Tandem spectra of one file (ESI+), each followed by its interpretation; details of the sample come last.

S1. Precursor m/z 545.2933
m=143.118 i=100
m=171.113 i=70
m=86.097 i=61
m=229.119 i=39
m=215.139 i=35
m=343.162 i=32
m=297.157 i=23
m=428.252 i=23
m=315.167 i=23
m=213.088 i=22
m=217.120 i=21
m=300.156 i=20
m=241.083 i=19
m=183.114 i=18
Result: Fragments with one fitting formula: 171.113 C8H15N2O2+, 143.118 C7H15N2O+, 86.097 C5H12N+. Retention 3.4 min.

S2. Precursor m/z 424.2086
m=120.082 i=100 "C8H10N+"
m=86.097 i=97 "C5H12N+"
m=129.103 i=73 "C6H13N2O+"
m=136.076 i=72 "C8H10NO+"
m=110.072 i=66 "C5H8N3+"
m=215.139 i=64 "C10H19N2O3+"
m=182.082 i=50 "C9H12NO3+"
m=145.097 i=40 "C6H13N2O2+"
m=247.108 i=33 "C13H15N2O3+"
m=187.144 i=27 "C9H19N2O2+"
m=147.113 i=26 "C6H15N2O2+"
m=102.055 i=24 "C4H8NO2+"
m=165.054 i=24 "C9H9O3+"
m=84.081 i=23 "C5H10N+"
Result: Ion formula probably C20H30N3O7+. Retention 3.4 min.
Candidates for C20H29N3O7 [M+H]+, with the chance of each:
Ile-Glu-Tyr, CCC(C)C(N)C(=O)NC(CCC(=O)O)C(=O)NC(Cc1ccc(O)cc1)C(=O)O 0.11
Glu-Leu-Tyr, CC(C)CC(NC(=O)C(N)CCC(=O)O)C(=O)NC(Cc1ccc(O)cc1)C(=O)O 0.06
Glu-Ile-Tyr, CCC(C)C(NC(=O)C(N)CCC(=O)O)C(=O)NC(Cc1ccc(O)cc1)C(=O)O 0.04
Leu-Glu-Tyr, CC(C)CC(N)C(=O)NC(CCC(=O)O)C(=O)NC(Cc1ccc(O)cc1)C(=O)O 0.04
none of these 0.75

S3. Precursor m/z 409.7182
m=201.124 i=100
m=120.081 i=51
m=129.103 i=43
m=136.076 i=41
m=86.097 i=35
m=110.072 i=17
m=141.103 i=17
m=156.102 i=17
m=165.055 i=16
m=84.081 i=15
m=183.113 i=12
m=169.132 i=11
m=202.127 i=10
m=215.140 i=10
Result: Fragments with one fitting formula: 156.102 C8H14NO2+, 141.103 C7H13N2O+, 136.076 C8H10NO+, 129.103 C6H13N2O+, 120.081 C8H10N+, 86.097 C5H12N+, 84.081 C5H10N+. Retention 3.4 min.

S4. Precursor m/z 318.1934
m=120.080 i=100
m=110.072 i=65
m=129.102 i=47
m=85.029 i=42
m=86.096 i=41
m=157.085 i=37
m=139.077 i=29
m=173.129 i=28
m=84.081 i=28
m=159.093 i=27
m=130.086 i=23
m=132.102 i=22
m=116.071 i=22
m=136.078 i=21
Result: Fragments with one fitting formula: 173.129 C8H17N2O2+, 132.102 C6H14NO2+, 120.080 C8H10N+, 116.071 C5H10NO2+, 86.096 C5H12N+, 85.029 C4H5O2+, 84.081 C5H10N+. Retention 3.4 min.

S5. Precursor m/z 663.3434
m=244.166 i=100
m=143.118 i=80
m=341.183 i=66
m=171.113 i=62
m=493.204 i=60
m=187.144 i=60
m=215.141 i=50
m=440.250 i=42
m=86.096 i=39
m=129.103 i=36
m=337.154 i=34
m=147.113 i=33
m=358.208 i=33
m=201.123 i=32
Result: Fragments with one fitting formula: 171.113 C8H15N2O2+, 147.113 C6H15N2O2+, 143.118 C7H15N2O+, 129.103 C6H13N2O+, 86.096 C5H12N+. Retention 3.5 min.

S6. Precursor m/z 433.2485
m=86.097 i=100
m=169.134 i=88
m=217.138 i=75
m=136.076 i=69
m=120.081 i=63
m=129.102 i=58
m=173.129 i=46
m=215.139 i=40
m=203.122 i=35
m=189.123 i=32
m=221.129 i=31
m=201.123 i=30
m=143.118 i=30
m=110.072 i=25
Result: Fragments with one fitting formula: 173.129 C8H17N2O2+, 169.134 C9H17N2O+, 136.076 C8H10NO+, 120.081 C8H10N+, 110.072 C5H8N3+, 86.097 C5H12N+. Candidate ion formulas, none certain: C19H37N4O5S+ (score 0.21, explains 95%). Retention 3.5 min.

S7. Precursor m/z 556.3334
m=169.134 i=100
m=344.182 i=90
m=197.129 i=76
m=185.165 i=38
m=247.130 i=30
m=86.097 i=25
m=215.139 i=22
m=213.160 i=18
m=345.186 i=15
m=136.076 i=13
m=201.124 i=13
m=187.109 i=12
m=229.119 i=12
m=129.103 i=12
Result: Fragments with one fitting formula: 169.134 C9H17N2O+, 136.076 C8H10NO+, 129.103 C6H13N2O+, 86.097 C5H12N+. Retention 3.5 min.

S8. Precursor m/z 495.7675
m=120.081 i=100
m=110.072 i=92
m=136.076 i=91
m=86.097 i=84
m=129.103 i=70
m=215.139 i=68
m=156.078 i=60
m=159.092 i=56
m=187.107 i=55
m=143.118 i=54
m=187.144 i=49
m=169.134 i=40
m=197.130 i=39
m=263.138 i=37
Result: Fragments with one fitting formula: 159.092 C10H11N2+, 143.118 C7H15N2O+, 136.076 C8H10NO+, 129.103 C6H13N2O+, 120.081 C8H10N+, 86.097 C5H12N+. Retention 3.6 min.

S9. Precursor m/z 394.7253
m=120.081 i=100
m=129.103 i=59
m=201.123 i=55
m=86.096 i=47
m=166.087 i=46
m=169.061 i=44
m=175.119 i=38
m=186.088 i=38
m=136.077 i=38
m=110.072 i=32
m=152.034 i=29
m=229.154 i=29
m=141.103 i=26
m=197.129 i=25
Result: Fragments with one fitting formula: 169.061 C7H9N2O3+, 166.087 C9H12NO2+, 141.103 C7H13N2O+, 129.103 C6H13N2O+, 120.081 C8H10N+, 86.096 C5H12N+. Retention 3.6 min.

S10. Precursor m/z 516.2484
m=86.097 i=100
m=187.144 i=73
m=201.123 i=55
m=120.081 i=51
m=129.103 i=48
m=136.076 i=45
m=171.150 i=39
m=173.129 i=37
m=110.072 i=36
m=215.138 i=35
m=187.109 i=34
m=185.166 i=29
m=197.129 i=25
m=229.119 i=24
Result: Fragments with one fitting formula: 173.129 C8H17N2O2+, 171.150 C9H19N2O+, 136.076 C8H10NO+, 129.103 C6H13N2O+, 120.081 C8H10N+, 86.097 C5H12N+. Retention 3.6 min.

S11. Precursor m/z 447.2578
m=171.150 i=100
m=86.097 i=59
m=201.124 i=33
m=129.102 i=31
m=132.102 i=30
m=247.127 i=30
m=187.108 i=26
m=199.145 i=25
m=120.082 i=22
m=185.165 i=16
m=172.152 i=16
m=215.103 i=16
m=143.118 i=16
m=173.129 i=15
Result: Fragments with one fitting formula: 171.150 C9H19N2O+, 143.118 C7H15N2O+, 132.102 C6H14NO2+, 129.102 C6H13N2O+, 120.082 C8H10N+, 86.097 C5H12N+. Retention 3.6 min.

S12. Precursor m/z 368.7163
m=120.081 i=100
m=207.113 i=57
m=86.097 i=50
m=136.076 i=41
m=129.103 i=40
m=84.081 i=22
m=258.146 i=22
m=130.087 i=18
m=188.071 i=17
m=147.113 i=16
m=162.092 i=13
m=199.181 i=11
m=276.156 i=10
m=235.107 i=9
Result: Fragments with one fitting formula: 147.113 C6H15N2O2+, 136.076 C8H10NO+, 130.087 C6H12NO2+, 129.103 C6H13N2O+, 120.081 C8H10N+, 86.097 C5H12N+, 84.081 C5H10N+. Retention 3.6 min.

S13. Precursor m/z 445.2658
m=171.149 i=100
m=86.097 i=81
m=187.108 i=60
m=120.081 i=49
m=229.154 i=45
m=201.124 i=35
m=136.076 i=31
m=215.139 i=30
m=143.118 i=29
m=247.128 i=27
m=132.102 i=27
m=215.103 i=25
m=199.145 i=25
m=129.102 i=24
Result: Fragments with one fitting formula: 171.149 C9H19N2O+, 136.076 C8H10NO+, 132.102 C6H14NO2+, 129.102 C6H13N2O+, 120.081 C8H10N+, 86.097 C5H12N+. Candidate ion formulas, none certain: C20H37N4O7+ (score 0.12, explains 84%). Retention 3.7 min.

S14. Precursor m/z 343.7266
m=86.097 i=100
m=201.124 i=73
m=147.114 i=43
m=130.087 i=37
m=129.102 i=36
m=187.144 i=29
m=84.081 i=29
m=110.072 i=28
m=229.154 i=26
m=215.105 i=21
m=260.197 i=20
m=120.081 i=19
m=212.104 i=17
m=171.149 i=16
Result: Fragments with one fitting formula: 130.087 C6H12NO2+, 129.102 C6H13N2O+, 120.081 C8H10N+, 86.097 C5H12N+, 84.081 C5H10N+. Retention 3.7 min.

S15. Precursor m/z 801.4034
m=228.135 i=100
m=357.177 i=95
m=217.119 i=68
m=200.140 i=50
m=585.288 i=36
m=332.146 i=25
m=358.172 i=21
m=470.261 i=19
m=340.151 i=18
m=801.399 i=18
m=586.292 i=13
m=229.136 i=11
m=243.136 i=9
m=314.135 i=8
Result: Unknown. Retention 3.7 min.

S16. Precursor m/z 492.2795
m=173.129 i=100 "C8H17N2O2+"
m=86.097 i=42 "C5H12N+"
m=120.081 i=36 "C8H10N+"
m=212.104 i=23 "C9H14N3O3+"
m=279.135 i=23 "C14H19N2O4+"
m=201.124 i=22 "C9H17N2O3+"
m=136.076 i=19 "C8H10NO+"
m=129.103 i=17 "C6H13N2O+"
m=272.170 i=17 "C9H23N5NaO3+"
m=110.071 i=16 "C5H8N3+"
m=169.134 i=15 "C9H17N2O+"
m=255.147 i=14
m=311.174 i=14 "C17H24N2NaO2+"
m=197.129 i=13 "C10H17N2O2+"
Result: Ion formula probably C22H39N5NaO6+. The call may need more than this one scan. Retention 3.7 min.

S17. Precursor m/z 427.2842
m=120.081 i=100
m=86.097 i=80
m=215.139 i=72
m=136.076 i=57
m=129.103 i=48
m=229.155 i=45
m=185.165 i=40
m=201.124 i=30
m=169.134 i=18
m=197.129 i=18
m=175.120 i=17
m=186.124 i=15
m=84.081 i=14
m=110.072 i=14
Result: Fragments with one fitting formula: 169.134 C9H17N2O+, 136.076 C8H10NO+, 129.103 C6H13N2O+, 120.081 C8H10N+, 86.097 C5H12N+, 84.081 C5H10N+. Retention 3.7 min.

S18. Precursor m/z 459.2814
m=86.097 i=100 "C5H12N+"
m=229.119 i=86 "C10H17N2O4+"
m=215.139 i=68 "C10H19N2O3+"
m=229.154 i=59 "C11H21N2O3+"
m=183.113 i=58 "C9H15N2O2+"
m=185.165 i=56 "C10H21N2O+"
m=243.134 i=56 "C11H19N2O4+"
m=201.124 i=54 "C9H17N2O3+"
m=136.076 i=54 "C8H10NO+"
m=120.081 i=54 "C8H10N+"
m=171.150 i=50 "C9H19N2O+"
m=129.102 i=45 "C6H13N2O+"
m=197.129 i=44 "C10H17N2O2+"
m=187.144 i=41 "C9H19N2O2+"
Result: Likely formula C21H38N4O7 ([M+H]+, ion C21H39N4O7+). Retention 3.7 min.

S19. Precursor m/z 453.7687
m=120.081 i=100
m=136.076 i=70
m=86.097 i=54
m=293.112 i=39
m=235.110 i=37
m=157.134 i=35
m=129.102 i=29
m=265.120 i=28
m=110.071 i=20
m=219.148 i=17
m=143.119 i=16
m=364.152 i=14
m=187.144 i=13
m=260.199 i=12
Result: Fragments with one fitting formula: 157.134 C8H17N2O+, 136.076 C8H10NO+, 129.102 C6H13N2O+, 120.081 C8H10N+, 110.071 C5H8N3+, 86.097 C5H12N+. Retention 3.7 min.

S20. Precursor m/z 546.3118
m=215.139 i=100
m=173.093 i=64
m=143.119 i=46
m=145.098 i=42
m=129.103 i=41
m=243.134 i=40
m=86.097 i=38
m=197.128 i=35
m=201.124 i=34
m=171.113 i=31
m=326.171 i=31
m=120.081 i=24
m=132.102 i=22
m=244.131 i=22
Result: Fragments with one fitting formula: 173.093 C7H13N2O3+, 171.113 C8H15N2O2+, 145.098 C6H13N2O2+, 143.119 C7H15N2O+, 132.102 C6H14NO2+, 129.103 C6H13N2O+, 120.081 C8H10N+, 86.097 C5H12N+. Retention 3.8 min.

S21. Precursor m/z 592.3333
m=183.150 i=100 "C10H19N2O+"
m=211.145 i=53 "C11H19N2O2+"
m=392.218 i=45 "C20H30N3O5+"
m=173.129 i=21 "C8H17N2O2+"
m=215.140 i=17 "C10H19N2O3+"
m=86.097 i=15 "C5H12N+"
m=295.166 i=15 "C15H23N2O4+"
m=201.124 i=13 "C9H17N2O3+"
m=184.153 i=12
m=136.075 i=12 "C8H10NO+"
m=393.222 i=9
m=129.103 i=9 "C6H13N2O+"
m=212.148 i=8
m=120.081 i=7 "C8H10N+"
Result: [M+H]+ of C29H45N5O8; a weak lead is CC(C)CC(N)C(=O)NC(Cc1ccc(O)cc1)C(=O)N1CCCC1C(=O)NC(CC(C)C)C(=O)NC(CO)C(=O)O or something close to it. Retention 3.8 min.

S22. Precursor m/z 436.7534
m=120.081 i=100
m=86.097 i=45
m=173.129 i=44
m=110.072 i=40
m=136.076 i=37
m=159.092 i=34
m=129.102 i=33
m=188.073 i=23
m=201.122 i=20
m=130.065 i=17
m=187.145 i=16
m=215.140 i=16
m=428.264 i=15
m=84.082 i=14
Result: Fragments with one fitting formula: 173.129 C8H17N2O2+, 159.092 C10H11N2+, 136.076 C8H10NO+, 130.065 C9H8N+, 129.102 C6H13N2O+, 120.081 C8H10N+, 86.097 C5H12N+. Retention 3.8 min.

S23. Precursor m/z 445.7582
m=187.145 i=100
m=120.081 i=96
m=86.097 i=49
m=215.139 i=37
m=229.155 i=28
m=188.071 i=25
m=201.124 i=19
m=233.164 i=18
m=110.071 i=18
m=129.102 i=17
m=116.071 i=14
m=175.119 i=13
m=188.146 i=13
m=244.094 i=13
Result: Fragments with one fitting formula: 129.102 C6H13N2O+, 120.081 C8H10N+, 116.071 C5H10NO2+, 110.071 C5H8N3+, 86.097 C5H12N+. Retention 3.8 min.

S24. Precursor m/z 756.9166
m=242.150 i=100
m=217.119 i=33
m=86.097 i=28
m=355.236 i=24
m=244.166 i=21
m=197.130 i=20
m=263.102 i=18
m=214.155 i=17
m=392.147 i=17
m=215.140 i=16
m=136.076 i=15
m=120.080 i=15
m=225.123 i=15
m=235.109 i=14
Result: Fragments with one fitting formula: 86.097 C5H12N+. Retention 3.9 min.

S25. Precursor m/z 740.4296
m=471.257 i=100 "C20H35N6O7+"
m=212.104 i=65 "C9H14N3O3+"
m=325.188 i=46
m=472.259 i=27
m=260.162 i=23
m=594.361 i=15 "C28H48N7O7+"
m=584.342 i=15
m=740.432 i=13 "C33H58N9O10+ (precursor)"
m=454.232 i=12
m=147.077 i=11 "C5H11N2O3+"
m=86.097 i=10 "C5H12N+"
m=326.190 i=9
m=297.193 i=9 "C14H25N4O3+"
m=481.276 i=8
Result: Likely formula C33H57N9O10 ([M+H]+, ion C33H58N9O10+). Retention 3.9 min.

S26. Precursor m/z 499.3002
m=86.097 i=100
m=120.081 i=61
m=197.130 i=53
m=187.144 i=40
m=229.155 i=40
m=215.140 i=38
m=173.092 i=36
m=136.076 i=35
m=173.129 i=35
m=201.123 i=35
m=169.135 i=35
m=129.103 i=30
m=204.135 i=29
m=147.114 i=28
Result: Fragments with one fitting formula: 173.129 C8H17N2O2+, 173.092 C7H13N2O3+, 169.135 C9H17N2O+, 136.076 C8H10NO+, 129.103 C6H13N2O+, 120.081 C8H10N+, 86.097 C5H12N+. Retention 3.9 min.

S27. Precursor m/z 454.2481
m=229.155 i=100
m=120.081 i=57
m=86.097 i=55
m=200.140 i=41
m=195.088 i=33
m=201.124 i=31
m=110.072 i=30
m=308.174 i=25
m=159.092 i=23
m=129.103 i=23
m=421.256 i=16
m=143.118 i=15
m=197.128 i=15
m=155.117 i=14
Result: Fragments with one fitting formula: 159.092 C10H11N2+, 143.118 C7H15N2O+, 129.103 C6H13N2O+, 120.081 C8H10N+, 86.097 C5H12N+. Retention 4.0 min.

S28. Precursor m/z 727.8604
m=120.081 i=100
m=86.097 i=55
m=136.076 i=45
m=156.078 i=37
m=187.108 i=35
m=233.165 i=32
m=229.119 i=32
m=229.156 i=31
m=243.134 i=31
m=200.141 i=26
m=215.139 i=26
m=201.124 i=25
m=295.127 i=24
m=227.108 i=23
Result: Fragments with one fitting formula: 120.081 C8H10N+, 86.097 C5H12N+. Retention 4.0 min.

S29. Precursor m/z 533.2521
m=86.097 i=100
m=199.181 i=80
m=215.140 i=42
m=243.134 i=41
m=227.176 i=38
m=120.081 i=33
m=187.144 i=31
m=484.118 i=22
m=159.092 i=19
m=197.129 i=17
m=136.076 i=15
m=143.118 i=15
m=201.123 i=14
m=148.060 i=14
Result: Fragments with one fitting formula: 159.092 C10H11N2+, 143.118 C7H15N2O+, 120.081 C8H10N+, 86.097 C5H12N+. Retention 4.0 min.

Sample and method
Organism: Kyphosus
Mass spectrometer: maXis
Extract: 50% MeOH/H2O
Method: polar C18, ESI positive, DDA, maXis HD
Material: gut digesta
Gut section: midgut 1
Title: Fishgut Samples from Kona June 2019
MassIVE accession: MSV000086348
